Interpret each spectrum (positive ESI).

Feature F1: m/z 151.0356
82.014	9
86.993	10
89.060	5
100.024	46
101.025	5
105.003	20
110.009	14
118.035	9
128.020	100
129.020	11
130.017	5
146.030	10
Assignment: Reads as magnesium adduct ion (MgC5H7N2O2+). Estimated probability 0.79. Observed at 4.3 min.

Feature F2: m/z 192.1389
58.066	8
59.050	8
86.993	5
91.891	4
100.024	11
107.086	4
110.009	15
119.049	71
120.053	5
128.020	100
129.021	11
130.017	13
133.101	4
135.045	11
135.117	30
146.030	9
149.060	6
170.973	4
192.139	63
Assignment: Ion formula probably C12H18NO+. Observed at 4.3 min.

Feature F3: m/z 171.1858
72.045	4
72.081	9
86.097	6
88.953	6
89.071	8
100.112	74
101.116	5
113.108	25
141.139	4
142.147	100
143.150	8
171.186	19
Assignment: Likely formula C10H22N2 ([M+H]+, ion C10H23N2+). Estimated probability 0.88. Observed at 4.4 min.
Possible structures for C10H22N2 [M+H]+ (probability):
  17% N,N,N',N'-tetraethylethene-1,2-diamine, CCN(C=CN(CC)CC)CC
  83% other
Peak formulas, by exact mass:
  72.081 C4H10N+
  86.097 C5H12N+
  100.112 C6H14N+
  113.108 C6H13N2+
  141.139 C8H17N2+
  171.186 C10H23N2+ precursor

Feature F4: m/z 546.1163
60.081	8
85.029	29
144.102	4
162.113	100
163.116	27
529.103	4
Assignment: Fragments with one fitting formula: 162.113 C7H16NO3+, 85.029 C4H5O2+, 60.081 C3H10N+. Possible markers: 85.029 (the acylcarnitine marker). Observed at 4.4 min.

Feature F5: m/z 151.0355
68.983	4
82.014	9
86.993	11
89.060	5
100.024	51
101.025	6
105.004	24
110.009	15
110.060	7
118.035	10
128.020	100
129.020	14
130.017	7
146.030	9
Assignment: Reads as magnesium adduct ion (MgC5H7N2O2+). Estimated probability 0.79. Observed at 4.5 min.

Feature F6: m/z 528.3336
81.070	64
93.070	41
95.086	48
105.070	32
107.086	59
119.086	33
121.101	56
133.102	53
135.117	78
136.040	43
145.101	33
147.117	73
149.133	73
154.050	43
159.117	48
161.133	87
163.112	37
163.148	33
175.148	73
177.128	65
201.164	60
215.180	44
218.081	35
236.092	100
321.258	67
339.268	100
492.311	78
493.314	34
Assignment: [M+H]+ of C31H45NO6; a weak lead is CC(CCC(=O)Nc1ccc(O)c(C(=O)O)c1)C1CCC2C3C(O)CC4CC(O)CCC4(C)C3CCC12C or something close to it. Class: Steroids and steroid derivatives. Estimated probability 0.51. Observed at 4.5 min.
Possible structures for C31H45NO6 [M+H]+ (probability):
  21% CC(CCC(=O)Nc1ccc(O)c(C(=O)O)c1)C1CCC2C3C(O)CC4CC(O)CCC4(C)C3CCC12C
  79% other
Peak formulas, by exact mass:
  81.070 C6H9+
  93.070 C7H9+
  95.086 C7H11+
  105.070 C8H9+
  107.086 C8H11+
  119.086 C9H11+
  121.101 C9H13+
  133.102 C10H13+
  135.117 C10H15+
  136.040 C7H6NO2+
  145.101 C11H13+
  147.117 C11H15+
  149.133 C11H17+
  154.050 C7H8NO3+
  159.117 C12H15+
  161.133 C12H17+
  163.112 C11H15O+
  163.148 C12H19+
  175.148 C13H19+
  177.128 C12H17O+
  201.164 C15H21+
  215.180 C16H23+
  218.081 C12H12NO3+
  236.092 C12H14NO4+
  321.258 C24H33+
  339.268 C24H35O+
  492.311 C31H42NO4+

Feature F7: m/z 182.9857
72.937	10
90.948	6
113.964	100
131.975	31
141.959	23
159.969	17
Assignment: Reads as inorganic or metal-containing ion. Estimated probability 0.80. Observed at 4.6 min.

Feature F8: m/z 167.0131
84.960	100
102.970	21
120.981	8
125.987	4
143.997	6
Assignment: Reads as inorganic or metal-containing ion. Estimated probability 0.80. Observed at 4.6 min.

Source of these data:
Sample origin: Homo sapiens
MS platform: Q Exactive
Preparation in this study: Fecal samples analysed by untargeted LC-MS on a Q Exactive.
Material: feces
Clinical group: inflammatory bowel disease
Data set: IBD Stool Samples Metabolomics
